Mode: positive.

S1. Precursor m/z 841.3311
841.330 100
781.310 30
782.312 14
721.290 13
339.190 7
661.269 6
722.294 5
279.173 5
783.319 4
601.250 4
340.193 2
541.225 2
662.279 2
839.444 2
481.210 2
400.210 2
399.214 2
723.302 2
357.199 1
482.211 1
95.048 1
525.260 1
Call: Losses from the precursor: C2H4O2 to 781.310, C6H12O6 to 661.269. Retention 5.7 min.

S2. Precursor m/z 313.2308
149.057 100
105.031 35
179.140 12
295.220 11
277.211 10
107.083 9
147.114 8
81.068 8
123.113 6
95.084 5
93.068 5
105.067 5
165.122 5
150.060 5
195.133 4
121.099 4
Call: Losses from the precursor: H2O to 295.220, 2 H2O to 277.211. Retention 5.9 min.

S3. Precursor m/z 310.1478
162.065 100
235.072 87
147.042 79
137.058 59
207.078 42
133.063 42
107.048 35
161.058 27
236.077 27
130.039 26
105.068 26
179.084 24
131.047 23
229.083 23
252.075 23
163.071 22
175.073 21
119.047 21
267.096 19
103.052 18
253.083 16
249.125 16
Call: Probably not a sample metabolite as such: calcium adduct ion, CaC12H30O4S+. Retention 5.4 min.

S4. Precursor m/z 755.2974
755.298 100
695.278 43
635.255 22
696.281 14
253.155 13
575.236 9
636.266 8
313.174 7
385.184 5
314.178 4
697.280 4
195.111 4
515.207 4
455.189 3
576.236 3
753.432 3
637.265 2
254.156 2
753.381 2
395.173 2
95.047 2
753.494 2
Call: Losses from the precursor: C2H4O2 to 695.278, C6H12O6 to 575.236. Retention 5.6 min.

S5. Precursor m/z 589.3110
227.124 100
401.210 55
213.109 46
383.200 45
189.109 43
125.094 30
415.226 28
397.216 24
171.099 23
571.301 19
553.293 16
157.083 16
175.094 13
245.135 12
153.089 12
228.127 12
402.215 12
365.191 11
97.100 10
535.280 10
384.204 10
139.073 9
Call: Losses from the precursor: H2O to 571.301, 2 H2O to 553.293. Retention 5.6 min.

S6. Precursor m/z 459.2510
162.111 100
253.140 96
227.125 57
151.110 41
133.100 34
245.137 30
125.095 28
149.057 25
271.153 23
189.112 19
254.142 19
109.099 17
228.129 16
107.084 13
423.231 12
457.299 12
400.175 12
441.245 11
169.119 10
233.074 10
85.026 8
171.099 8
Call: Losses from the precursor: 2 H2O to 423.231, C3H9N to 400.175. Retention 5.3 min.

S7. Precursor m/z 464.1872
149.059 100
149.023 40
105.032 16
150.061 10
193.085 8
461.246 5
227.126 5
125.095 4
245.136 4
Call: C23H30NO9+; most likely C23H26O9 as [M+NH4]+. No structure assigned. This scan alone may not settle the call. Retention 5.1 min.
Peak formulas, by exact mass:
  227.126 = C12H19O4+
  193.085 = C11H13O3+
  149.059 = C9H9O2+
  149.023 = C8H5O3+
  125.095 = C8H13O+
  105.032 = C7H5O+
Candidates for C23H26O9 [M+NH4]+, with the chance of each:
  O=C(OCCOCCOC(=O)c1ccccc1C(=O)OCCOCCO)c1ccccc1 (in silico): 0.07
  O=C(OCCOCCOCCOCCOC(=O)c1ccccc1C(=O)O)c1ccccc1 (in silico): 0.06
  not listed: 0.87

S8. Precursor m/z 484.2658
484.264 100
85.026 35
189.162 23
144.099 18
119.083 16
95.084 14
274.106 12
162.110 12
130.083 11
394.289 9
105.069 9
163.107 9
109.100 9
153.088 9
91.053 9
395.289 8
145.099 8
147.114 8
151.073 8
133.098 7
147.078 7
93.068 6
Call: Low-mass fragments fit 163.107 C6H15N2O3+. Retention 5.6 min.

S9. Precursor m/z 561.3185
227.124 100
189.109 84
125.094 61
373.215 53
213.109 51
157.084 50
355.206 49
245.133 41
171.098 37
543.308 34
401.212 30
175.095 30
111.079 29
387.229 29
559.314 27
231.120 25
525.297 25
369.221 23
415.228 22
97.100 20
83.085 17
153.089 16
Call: Tentative composition C33H46NaO6+. This ion alone may not settle the call. Retention 5.5 min.
Peak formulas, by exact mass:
  543.308 = C33H44NaO5+ loss of H2O
  415.228 = C26H32NaO3+
  401.212 = C25H30NaO3+
  387.229 = C25H32NaO2+
  369.221 = C25H30NaO+
  355.206 = C24H28NaO+
  227.124 = C10H20NaO4+
  213.109 = C9H18NaO4+
  171.098 = C7H16NaO3+
  157.084 = C6H14NaO3+
  153.089 = C7H14NaO2+
  125.094 = C6H14NaO+
  111.079 = C5H12NaO+
  83.085 = C6H11+

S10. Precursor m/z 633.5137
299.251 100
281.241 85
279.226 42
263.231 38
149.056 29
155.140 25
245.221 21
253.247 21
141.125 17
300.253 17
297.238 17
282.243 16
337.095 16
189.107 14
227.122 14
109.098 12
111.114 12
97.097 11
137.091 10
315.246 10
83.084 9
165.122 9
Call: Low-mass fragments fit 83.084 C6H11+. Retention 6.2 min.

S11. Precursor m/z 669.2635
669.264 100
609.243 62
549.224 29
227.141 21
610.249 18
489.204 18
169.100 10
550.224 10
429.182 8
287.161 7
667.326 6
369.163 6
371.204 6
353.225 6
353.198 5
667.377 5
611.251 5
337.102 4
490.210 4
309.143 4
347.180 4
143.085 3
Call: Losses from the precursor: C2H4O2 to 609.243, C6H12O6 to 489.204. Retention 5.3 min.

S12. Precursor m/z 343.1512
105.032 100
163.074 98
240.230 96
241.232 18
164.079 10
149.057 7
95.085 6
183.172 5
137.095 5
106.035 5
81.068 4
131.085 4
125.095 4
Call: The ion is C20H23O5+. This scan alone may not settle the call. Retention 5.2 min.

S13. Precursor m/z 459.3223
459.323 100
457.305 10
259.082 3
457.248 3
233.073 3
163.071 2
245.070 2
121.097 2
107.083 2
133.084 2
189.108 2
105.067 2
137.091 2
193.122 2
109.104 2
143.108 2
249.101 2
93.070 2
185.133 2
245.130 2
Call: Formula candidates: C27H43N2O4+ (80% of fragment height). Retention 5.6 min.

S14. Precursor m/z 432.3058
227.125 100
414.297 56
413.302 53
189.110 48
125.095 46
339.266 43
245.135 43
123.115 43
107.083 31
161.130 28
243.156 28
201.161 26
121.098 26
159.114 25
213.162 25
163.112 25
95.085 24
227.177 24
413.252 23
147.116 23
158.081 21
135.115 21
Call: Losses from the precursor: H2O to 414.297. Retention 5.3 min.

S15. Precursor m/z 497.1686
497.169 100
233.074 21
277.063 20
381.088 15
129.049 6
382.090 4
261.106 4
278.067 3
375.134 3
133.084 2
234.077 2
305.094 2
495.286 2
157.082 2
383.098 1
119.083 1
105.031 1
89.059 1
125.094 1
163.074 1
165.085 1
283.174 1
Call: Tentative composition C21H30NaO12+. The call may need more than this one scan. Retention 5.7 min.

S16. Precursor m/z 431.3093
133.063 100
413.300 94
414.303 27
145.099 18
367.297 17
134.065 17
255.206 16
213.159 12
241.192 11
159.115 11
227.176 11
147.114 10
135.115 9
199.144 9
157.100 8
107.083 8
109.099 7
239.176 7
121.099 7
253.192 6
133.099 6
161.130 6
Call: Tentative composition C22H43N2O6+. The call may need more than this one scan. Retention 5.5 min.
Peak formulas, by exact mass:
  413.300 = C22H41N2O5+ loss of H2O
  367.297 = C21H39N2O3+ loss of CH2O2 + H2O
  255.206 = C14H27N2O2+
  253.192 = C14H25N2O2+
  241.192 = C13H25N2O2+
  239.176 = C13H23N2O2+
  227.176 = C12H23N2O2+
  213.159 = C11H21N2O2+
  199.144 = C10H19N2O2+
  161.130 = C7H17N2O2+
  159.115 = C7H15N2O2+
  147.114 = C6H15N2O2+
  145.099 = C6H13N2O2+
  135.115 = C5H15N2O2+
  133.099 = C5H13N2O2+
  133.063 = C4H9N2O3+
  121.099 = C4H13N2O2+
  107.083 = C3H11N2O2+
Candidates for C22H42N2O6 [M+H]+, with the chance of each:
  N-3-hydroxy-13-methyl-hexadecanoyl glycyl-serine, CC(C)CCCCCCCCCCCC(O)CC(=O)NCC(=O)NC(CO)C(=O)O: 0.22
  CCCC(C)CCCCCCCCCC(O)CC(=O)NCC(=O)NC(CO)C(=O)O: 0.04
  CCCCCCCCCCCCCCC(O)CC(=O)NCC(=O)NC(CO)C(=O)O (in silico): 0.04
  not listed: 0.70

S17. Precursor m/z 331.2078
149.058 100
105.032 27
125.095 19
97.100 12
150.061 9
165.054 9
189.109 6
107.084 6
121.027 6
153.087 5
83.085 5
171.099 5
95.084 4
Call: Tentative composition C13H27N6O4+. The call may need more than this one scan. Retention 5.3 min.
Peak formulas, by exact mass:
  107.084 = C3H11N2O2+
  97.100 = C7H13+
  83.085 = C6H11+

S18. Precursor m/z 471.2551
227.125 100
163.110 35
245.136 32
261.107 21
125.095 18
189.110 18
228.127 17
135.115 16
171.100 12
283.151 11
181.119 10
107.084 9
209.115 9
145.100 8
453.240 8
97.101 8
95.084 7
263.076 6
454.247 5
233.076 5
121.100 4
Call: Tentative composition C20H35N6O7+. The call may need more than this one scan. Retention 5.3 min.
Peak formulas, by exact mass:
  263.076 = C6H11N6O6+
  261.107 = C10H17N2O6+
  245.136 = C8H17N6O3+
  163.110 = C6H15N2O3+
  121.100 = C9H13+
  97.101 = C7H13+

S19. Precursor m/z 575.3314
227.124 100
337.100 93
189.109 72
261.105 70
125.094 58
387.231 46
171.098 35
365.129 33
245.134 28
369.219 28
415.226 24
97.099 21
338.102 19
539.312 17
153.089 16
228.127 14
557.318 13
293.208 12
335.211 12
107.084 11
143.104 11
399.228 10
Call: Losses from the precursor: H2O to 557.318, 2 H2O to 539.312. Retention 5.8 min.

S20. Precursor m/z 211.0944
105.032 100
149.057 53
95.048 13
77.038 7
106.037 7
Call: Tentative composition C9H16NaO4+. May be an in-source fragment. Retention 5.2 min.
Peak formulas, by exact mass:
  149.057 = C7H10NaO2+ loss of C2H6O2
  105.032 = C5H6NaO+

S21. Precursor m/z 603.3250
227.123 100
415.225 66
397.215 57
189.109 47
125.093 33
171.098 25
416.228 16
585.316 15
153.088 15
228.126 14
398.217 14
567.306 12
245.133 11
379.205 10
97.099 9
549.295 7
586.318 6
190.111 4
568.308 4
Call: Losses from the precursor: H2O to 585.316, 2 H2O to 567.306. Retention 5.8 min.

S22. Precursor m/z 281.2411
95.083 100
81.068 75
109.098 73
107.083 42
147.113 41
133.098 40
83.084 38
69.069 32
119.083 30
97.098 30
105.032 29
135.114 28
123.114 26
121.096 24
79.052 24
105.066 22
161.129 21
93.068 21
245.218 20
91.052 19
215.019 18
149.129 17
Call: Losses from the precursor: 2 H2O to 245.218. Low-mass fragments fit 121.096 C4H13N2O2+, 69.069 C5H9+. Retention 6.1 min.

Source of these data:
Species: Homo sapiens
Acquired on: maXis
Study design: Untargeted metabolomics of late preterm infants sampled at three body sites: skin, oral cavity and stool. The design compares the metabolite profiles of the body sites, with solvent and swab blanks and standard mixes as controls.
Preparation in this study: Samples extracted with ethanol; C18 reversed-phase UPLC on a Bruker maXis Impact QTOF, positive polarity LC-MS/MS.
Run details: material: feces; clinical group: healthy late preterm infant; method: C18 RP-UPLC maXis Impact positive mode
